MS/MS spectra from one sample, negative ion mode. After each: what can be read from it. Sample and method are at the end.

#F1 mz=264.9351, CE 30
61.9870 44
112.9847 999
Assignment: Likely inorganic or metal-containing ion. This scan alone may not settle the call. Observed at 0.7 min.

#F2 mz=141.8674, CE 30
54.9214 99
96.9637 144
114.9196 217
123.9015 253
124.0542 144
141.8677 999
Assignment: Likely inorganic or metal-containing ion. Observed at 1.2 min.

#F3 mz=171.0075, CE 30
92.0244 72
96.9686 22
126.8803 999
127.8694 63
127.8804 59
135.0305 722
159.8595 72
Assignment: Ion formula C5H4ClN4O-; adduct and structure open. Another ion of the same compound would help confirm this. Some main peaks are unassigned, so the spectrum may be mixed. The spectrum may be mixed. Observed at 1.3 min.

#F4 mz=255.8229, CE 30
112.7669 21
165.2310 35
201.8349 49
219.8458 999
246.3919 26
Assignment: Likely inorganic or metal-containing ion. Observed at 1.5 min.

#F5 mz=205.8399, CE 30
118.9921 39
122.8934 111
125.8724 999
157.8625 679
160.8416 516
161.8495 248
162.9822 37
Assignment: Likely inorganic or metal-containing ion. Observed at 1.6 min.

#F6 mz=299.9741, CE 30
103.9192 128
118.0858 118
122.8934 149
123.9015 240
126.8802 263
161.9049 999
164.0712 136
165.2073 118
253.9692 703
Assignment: Likely inorganic or metal-containing ion. Observed at 1.8 min.

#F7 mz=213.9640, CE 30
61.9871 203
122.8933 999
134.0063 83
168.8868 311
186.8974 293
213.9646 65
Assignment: Likely inorganic or metal-containing ion. Observed at 2.6 min.

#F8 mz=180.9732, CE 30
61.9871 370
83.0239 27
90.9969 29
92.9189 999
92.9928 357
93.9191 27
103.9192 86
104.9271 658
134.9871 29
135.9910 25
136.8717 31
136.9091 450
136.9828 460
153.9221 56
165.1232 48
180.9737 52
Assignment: Likely inorganic or metal-containing ion. The spectrum may be mixed. Observed at 4.4 min.

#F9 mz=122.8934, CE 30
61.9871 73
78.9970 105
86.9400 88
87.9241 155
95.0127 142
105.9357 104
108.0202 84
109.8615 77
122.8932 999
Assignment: Likely inorganic or metal-containing ion. Observed at 5.2 min.

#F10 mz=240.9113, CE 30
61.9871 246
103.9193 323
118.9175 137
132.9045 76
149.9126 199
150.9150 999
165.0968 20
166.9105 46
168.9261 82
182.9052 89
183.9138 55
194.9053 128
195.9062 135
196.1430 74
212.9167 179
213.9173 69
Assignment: Likely inorganic or metal-containing ion. Observed at 6.5 min.

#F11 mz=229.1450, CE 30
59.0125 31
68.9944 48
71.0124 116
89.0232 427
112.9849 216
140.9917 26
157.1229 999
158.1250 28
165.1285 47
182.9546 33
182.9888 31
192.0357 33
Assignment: Ion formula C12H21O4-; adduct and structure open. This scan alone may not settle the call. The spectrum may be mixed. Observed at 7.4 min.

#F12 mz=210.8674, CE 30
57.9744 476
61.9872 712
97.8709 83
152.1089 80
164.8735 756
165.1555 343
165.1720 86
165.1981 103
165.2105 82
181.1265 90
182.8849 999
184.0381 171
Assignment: Likely inorganic or metal-containing ion. Observed at 8.1 min.

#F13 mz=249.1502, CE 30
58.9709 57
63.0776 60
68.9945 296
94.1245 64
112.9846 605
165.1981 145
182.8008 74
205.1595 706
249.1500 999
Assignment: Tentative composition C15H21O3-. This spectrum alone may not be enough to confirm it. The spectrum may be mixed. Observed at 9.0 min.

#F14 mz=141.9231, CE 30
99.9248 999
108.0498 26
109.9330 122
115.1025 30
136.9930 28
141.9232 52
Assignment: Likely inorganic or metal-containing ion. Observed at 9.2 min.

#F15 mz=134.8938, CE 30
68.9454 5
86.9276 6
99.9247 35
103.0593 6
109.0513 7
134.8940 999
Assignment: Likely inorganic or metal-containing ion. Observed at 9.8 min.

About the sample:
Organism or sample type: Homo sapiens
Acquired on: Thermo Q Exactive Orbitrap
Method: negative mode, reversed phase
Material: cultured cells
Treatment: normoxia (control)
Strain: 5637 bladder cancer cell line
Time: 24 h
Run details: chromatography: Reversed phase; Acquity UPLC HSS T3 (150 x 2.1mm,1.8um)
Title: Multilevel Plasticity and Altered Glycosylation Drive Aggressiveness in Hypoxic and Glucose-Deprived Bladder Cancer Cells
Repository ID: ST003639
